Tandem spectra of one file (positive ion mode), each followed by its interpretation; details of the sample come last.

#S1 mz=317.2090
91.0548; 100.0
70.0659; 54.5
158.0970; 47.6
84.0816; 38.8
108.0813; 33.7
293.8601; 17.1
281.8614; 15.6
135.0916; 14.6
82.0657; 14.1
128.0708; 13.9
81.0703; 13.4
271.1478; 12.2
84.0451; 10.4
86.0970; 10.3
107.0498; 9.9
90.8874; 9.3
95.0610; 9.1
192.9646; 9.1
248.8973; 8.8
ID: Low-mass fragments fit 108.0813 C7H10N+, 95.0610 C5H7N2+, 91.0548 C7H7+, 86.0970 C5H12N+, 84.0816 C5H10N+, 84.0451 C4H6NO+, 82.0657 C5H8N+, 81.0703 C6H9+, 70.0659 C4H8N+. No formula scored well. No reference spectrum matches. Elutes at 187 s.

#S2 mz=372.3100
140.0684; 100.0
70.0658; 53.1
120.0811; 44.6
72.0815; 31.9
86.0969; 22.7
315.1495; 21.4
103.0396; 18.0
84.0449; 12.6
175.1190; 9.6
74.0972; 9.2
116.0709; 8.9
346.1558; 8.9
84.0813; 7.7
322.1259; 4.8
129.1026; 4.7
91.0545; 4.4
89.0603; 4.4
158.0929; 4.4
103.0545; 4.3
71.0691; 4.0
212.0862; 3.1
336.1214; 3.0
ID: Tentative composition C21H42NO4+. This scan alone may not settle the call. Elutes at 187 s.
Peak formulas, by exact mass: 120.0811 C8H10N+; 116.0709 C5H10NO2+; 103.0545 C8H7+; 103.0396 C4H7O3+; 91.0545 C7H7+; 86.0969 C5H12N+; 84.0813 C5H10N+; 84.0449 C4H6NO+; 74.0972 C4H12N+; 72.0815 C4H10N+; 70.0658 C4H8N+

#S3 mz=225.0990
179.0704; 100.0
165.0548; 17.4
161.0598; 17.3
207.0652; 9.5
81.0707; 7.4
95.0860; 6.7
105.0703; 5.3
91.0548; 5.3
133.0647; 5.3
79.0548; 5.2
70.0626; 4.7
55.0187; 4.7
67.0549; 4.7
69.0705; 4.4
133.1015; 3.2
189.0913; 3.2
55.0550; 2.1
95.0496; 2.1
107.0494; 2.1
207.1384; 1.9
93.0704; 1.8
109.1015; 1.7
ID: Probably not a sample metabolite as such: calcium adduct ion, CaC5H19N3O4+. Elutes at 188 s.

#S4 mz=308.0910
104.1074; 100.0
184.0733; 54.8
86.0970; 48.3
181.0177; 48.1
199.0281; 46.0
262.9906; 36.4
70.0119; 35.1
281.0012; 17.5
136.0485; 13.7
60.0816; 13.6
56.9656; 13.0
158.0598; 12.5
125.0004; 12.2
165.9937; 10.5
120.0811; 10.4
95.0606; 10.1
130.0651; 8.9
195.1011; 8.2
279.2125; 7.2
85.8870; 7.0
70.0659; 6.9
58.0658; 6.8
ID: Low-mass fragments fit 120.0811 C8H10N+, 104.1074 C5H14NO+, 95.0606 C5H7N2+, 86.0970 C5H12N+, 70.0659 C4H8N+, 60.0816 C3H10N+, 58.0658 C3H8N+. No formula scored well. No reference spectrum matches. Elutes at 189 s.

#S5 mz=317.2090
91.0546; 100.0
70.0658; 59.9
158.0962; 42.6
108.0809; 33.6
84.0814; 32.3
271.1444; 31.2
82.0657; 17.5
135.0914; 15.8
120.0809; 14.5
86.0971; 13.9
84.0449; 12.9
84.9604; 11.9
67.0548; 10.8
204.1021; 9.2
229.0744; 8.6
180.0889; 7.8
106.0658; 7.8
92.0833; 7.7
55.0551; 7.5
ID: Low-mass fragments fit 108.0809 C7H10N+, 106.0658 C7H8N+, 91.0546 C7H7+, 86.0971 C5H12N+, 84.0814 C5H10N+, 84.0449 C4H6NO+, 82.0657 C5H8N+, 70.0658 C4H8N+, 67.0548 C5H7+, 55.0551 C4H7+. No formula scored well. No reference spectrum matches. Elutes at 189 s.

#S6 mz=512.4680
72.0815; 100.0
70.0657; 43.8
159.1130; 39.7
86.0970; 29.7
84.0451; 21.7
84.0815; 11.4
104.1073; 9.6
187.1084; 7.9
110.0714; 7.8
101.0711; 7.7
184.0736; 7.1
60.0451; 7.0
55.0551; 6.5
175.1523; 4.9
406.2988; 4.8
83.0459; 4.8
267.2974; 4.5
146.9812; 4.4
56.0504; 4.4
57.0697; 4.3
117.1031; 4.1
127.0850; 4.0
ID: Low-mass fragments fit 104.1073 C5H14NO+, 101.0711 C4H9N2O+, 86.0970 C5H12N+, 84.0815 C5H10N+, 84.0451 C4H6NO+, 72.0815 C4H10N+, 70.0657 C4H8N+, 60.0451 C2H6NO+, 55.0551 C4H7+. No formula scored well. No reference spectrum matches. Elutes at 189 s.

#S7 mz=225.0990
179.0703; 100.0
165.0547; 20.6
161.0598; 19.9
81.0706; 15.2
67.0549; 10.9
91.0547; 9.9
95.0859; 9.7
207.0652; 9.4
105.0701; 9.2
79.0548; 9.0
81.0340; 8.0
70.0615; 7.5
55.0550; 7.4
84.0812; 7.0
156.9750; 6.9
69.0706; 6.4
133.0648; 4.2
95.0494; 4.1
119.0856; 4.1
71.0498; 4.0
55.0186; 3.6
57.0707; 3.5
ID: Probably not a sample metabolite as such: calcium adduct ion, CaC5H19N3O4+. Elutes at 190 s.

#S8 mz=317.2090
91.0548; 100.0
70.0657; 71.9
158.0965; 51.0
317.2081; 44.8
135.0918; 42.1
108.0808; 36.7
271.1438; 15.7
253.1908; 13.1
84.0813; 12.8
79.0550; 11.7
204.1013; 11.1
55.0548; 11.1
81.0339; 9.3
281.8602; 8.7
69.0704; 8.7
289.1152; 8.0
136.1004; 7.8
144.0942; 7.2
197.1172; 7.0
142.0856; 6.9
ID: Low-mass fragments fit 91.0548 C7H7+, 84.0813 C5H10N+, 79.0550 C6H7+, 70.0657 C4H8N+, 69.0704 C5H9+, 55.0548 C4H7+. No formula scored well. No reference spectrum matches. Elutes at 190 s.

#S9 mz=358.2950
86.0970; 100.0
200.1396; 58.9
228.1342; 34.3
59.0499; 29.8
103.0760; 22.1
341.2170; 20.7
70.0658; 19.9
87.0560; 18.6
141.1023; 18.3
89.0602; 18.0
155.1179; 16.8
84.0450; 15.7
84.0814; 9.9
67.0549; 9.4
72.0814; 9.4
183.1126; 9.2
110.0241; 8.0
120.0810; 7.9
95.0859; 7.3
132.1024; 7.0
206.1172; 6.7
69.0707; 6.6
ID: Tentative composition C20H40NO4+. Class: Carboxylic acids and derivatives. Elutes at 190 s.
Peak formulas, by exact mass: 132.1024 C6H14NO2+; 120.0810 C8H10N+; 110.0241 C5H4NO2+; 103.0760 C5H11O2+; 95.0859 C7H11+; 86.0970 C5H12N+; 84.0814 C5H10N+; 84.0450 C4H6NO+; 72.0814 C4H10N+; 70.0658 C4H8N+; 69.0707 C5H9+; 67.0549 C5H7+; 59.0499 C3H7O+

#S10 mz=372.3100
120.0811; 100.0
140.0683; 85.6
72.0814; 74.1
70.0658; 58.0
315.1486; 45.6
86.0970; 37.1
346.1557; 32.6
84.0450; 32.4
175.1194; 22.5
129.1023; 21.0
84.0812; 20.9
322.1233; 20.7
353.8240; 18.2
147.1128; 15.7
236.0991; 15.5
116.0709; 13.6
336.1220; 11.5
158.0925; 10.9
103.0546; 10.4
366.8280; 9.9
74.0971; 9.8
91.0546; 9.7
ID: Tentative composition C21H42NO4+. This scan alone may not settle the call. Elutes at 190 s.
Peak formulas, by exact mass: 120.0811 C8H10N+; 116.0709 C5H10NO2+; 103.0546 C8H7+; 91.0546 C7H7+; 86.0970 C5H12N+; 84.0812 C5H10N+; 84.0450 C4H6NO+; 74.0971 C4H12N+; 72.0814 C4H10N+; 70.0658 C4H8N+

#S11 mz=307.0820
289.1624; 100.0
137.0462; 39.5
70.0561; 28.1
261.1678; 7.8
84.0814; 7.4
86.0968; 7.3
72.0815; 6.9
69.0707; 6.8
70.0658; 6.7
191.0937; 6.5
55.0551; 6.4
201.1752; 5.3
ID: Low-mass fragments fit 86.0968 C5H12N+, 84.0814 C5H10N+, 72.0815 C4H10N+, 70.0658 C4H8N+, 69.0707 C5H9+, 55.0551 C4H7+. No formula scored well. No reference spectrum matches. Elutes at 191 s.

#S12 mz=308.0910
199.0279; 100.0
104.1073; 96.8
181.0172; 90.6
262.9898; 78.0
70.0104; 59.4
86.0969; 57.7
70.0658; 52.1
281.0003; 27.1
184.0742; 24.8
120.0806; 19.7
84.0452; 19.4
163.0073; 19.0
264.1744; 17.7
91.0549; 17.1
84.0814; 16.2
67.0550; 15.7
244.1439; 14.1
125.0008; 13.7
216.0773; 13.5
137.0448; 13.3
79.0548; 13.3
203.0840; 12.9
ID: Tentative composition C17H11N5Na+. This scan alone may not settle the call. Elutes at 192 s.

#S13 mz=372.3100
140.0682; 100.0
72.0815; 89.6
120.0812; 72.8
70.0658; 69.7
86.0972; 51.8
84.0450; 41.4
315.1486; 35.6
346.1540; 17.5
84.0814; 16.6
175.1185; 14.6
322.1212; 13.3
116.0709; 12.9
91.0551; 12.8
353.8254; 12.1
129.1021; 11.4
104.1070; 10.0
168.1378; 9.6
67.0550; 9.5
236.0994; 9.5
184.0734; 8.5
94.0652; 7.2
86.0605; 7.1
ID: Tentative composition C21H42NO4+. This scan alone may not settle the call. Elutes at 192 s.
Peak formulas, by exact mass: 168.1378 C10H18NO+; 120.0812 C8H10N+; 116.0709 C5H10NO2+; 104.1070 C5H14NO+; 94.0652 C6H8N+; 91.0551 C7H7+; 86.0972 C5H12N+; 86.0605 C4H8NO+; 84.0814 C5H10N+; 84.0450 C4H6NO+; 72.0815 C4H10N+; 70.0658 C4H8N+; 67.0550 C5H7+

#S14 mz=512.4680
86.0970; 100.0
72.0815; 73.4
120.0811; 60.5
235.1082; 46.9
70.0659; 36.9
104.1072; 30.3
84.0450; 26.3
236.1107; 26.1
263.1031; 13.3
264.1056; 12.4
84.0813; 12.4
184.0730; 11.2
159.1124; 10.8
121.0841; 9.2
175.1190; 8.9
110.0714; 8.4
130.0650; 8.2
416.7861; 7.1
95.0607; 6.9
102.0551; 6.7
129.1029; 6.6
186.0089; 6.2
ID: Low-mass fragments fit 120.0811 C8H10N+, 104.1072 C5H14NO+, 102.0551 C4H8NO2+, 95.0607 C5H7N2+, 86.0970 C5H12N+, 84.0813 C5H10N+, 84.0450 C4H6NO+, 72.0815 C4H10N+, 70.0659 C4H8N+. Candidate ion formulas, none certain: C31H62NO4+ 0.33. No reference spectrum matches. Elutes at 192 s.

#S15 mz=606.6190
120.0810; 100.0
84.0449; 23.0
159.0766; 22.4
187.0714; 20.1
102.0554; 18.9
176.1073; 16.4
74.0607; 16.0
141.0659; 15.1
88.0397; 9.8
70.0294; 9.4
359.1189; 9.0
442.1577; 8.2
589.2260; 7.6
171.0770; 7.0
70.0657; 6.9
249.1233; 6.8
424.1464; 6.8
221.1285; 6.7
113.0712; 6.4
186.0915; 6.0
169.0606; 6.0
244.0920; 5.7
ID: Candidate ion formulas, none certain: C40H80NO2+ 0.52. Assuming C40H80NO2+: assigned ions: 120.0810 C8H10N+, 102.0554 C4H8NO2+, 88.0397 C3H6NO2+, 84.0449 C4H6NO+, 74.0607 C3H8NO+, 70.0657 C4H8N+, 70.0294 C3H4NO+. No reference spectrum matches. Elutes at 194 s.

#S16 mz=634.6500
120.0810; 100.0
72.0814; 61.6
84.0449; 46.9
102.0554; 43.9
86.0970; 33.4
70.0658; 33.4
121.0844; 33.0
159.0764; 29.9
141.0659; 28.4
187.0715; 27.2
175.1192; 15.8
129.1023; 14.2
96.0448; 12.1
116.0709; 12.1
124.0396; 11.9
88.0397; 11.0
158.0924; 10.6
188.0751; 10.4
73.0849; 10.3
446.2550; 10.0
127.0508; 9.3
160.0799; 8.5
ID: Low-mass fragments fit 120.0810 C8H10N+, 116.0709 C5H10NO2+, 102.0554 C4H8NO2+, 88.0397 C3H6NO2+, 86.0970 C5H12N+, 84.0449 C4H6NO+, 72.0814 C4H10N+, 70.0658 C4H8N+. Candidate ion formulas, none certain: C42H84NO2+ 0.37. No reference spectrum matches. Elutes at 194 s.

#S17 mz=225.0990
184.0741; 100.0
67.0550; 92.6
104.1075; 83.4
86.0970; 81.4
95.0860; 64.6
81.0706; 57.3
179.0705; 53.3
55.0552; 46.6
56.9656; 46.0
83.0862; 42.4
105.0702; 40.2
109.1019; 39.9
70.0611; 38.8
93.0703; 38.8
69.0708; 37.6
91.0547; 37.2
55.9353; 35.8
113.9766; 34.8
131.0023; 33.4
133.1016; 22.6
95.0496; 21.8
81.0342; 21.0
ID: Low-mass fragments fit 133.1016 C10H13+, 109.1019 C8H13+, 105.0702 C8H9+, 104.1075 C5H14NO+, 95.0860 C7H11+, 93.0703 C7H9+, 91.0547 C7H7+, 86.0970 C5H12N+, 83.0862 C6H11+, 81.0706 C6H9+, 69.0708 C5H9+, 67.0550 C5H7+, 55.0552 C4H7+. No formula scored well. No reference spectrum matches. Elutes at 194 s.

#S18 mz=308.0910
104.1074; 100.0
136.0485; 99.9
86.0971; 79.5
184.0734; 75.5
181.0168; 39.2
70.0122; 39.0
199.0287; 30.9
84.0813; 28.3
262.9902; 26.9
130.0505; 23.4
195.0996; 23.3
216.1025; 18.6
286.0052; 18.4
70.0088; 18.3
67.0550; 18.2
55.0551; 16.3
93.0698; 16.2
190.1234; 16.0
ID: Low-mass fragments fit 130.0505 C5H8NO3+, 104.1074 C5H14NO+, 86.0971 C5H12N+, 84.0813 C5H10N+, 67.0550 C5H7+, 55.0551 C4H7+. No formula scored well. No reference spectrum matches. Elutes at 195 s.

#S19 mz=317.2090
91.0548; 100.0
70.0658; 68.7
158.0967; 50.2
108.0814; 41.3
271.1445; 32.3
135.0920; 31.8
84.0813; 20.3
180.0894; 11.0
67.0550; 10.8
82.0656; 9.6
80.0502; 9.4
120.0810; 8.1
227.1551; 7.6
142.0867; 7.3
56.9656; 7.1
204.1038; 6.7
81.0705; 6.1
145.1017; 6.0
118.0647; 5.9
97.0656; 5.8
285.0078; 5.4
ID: Low-mass fragments fit 145.1017 C11H13+, 108.0814 C7H10N+, 91.0548 C7H7+, 84.0813 C5H10N+, 82.0656 C5H8N+, 81.0705 C6H9+, 80.0502 C5H6N+, 70.0658 C4H8N+, 67.0550 C5H7+. No formula scored well. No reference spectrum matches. Elutes at 195 s.

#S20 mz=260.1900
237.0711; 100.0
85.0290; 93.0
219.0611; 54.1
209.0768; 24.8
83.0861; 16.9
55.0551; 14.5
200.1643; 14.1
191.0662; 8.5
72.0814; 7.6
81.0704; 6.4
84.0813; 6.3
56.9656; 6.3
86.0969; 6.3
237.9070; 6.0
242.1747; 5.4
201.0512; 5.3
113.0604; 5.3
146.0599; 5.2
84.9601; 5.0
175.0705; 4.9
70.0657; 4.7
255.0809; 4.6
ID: Low-mass fragments fit 86.0969 C5H12N+, 84.0813 C5H10N+, 83.0861 C6H11+, 81.0704 C6H9+, 72.0814 C4H10N+, 55.0551 C4H7+. No formula scored well. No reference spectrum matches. Elutes at 195 s.

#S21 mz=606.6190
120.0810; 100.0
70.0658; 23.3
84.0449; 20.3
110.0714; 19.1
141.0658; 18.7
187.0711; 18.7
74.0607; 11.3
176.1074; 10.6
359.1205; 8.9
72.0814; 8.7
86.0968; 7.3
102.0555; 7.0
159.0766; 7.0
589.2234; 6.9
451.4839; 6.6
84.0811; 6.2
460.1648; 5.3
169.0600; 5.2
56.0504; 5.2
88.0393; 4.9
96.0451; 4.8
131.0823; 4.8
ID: Low-mass fragments fit 120.0810 C8H10N+, 102.0555 C4H8NO2+, 86.0968 C5H12N+, 84.0811 C5H10N+, 84.0449 C4H6NO+, 74.0607 C3H8NO+, 72.0814 C4H10N+, 70.0658 C4H8N+, 56.0504 C3H6N+. Candidate ion formulas, none certain: C40H80NO2+ 0.24. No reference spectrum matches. Elutes at 196 s.

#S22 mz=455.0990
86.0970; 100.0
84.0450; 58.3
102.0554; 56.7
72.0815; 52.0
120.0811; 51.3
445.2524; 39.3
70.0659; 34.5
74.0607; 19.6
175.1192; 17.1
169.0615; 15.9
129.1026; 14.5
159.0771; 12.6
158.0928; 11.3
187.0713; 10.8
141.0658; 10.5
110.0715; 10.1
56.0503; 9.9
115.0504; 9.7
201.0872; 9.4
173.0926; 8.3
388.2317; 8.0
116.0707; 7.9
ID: Low-mass fragments fit 120.0811 C8H10N+, 116.0707 C5H10NO2+, 102.0554 C4H8NO2+, 86.0970 C5H12N+, 84.0450 C4H6NO+, 74.0607 C3H8NO+, 72.0815 C4H10N+, 70.0659 C4H8N+, 56.0503 C3H6N+. No formula scored well. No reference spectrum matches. Elutes at 196 s.

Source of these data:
Sample origin: Papio
Instrument: Q Exactive
Preparation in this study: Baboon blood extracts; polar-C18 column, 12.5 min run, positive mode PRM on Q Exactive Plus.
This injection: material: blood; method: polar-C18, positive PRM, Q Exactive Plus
Title: Massive UTEP BB Pos PRM 04192019
Repository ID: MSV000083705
